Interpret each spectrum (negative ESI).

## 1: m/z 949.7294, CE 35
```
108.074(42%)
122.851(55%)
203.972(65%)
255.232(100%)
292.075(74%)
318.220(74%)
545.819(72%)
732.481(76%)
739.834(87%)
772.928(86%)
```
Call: Tentative composition C63H97O6-. Retention 9.4 min.

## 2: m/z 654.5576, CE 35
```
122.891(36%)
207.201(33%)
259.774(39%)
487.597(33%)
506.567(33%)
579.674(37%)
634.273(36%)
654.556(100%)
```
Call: Reads as inorganic or metal-containing ion. Retention 9.4 min.

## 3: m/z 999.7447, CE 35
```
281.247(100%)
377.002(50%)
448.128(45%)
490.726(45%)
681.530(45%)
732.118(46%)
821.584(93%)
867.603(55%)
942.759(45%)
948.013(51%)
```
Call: Tentative composition C65H100NaO6-. This ion alone may not settle the call. Much of the strong signal is not assigned to this ion. Retention 9.4 min.

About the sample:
Source: Homo sapiens
Mass spectrometer: Obitrap ID-X Tribrid
Study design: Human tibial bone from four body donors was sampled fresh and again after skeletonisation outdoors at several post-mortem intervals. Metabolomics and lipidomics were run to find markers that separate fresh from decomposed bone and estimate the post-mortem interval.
Run details: clinical group: deceased body donor; time: 2-10 days (fresh, pre-placement); method: HILIC, negative ESI, metabolomics; material: tibial bone; decomposition stage: Fresh
Data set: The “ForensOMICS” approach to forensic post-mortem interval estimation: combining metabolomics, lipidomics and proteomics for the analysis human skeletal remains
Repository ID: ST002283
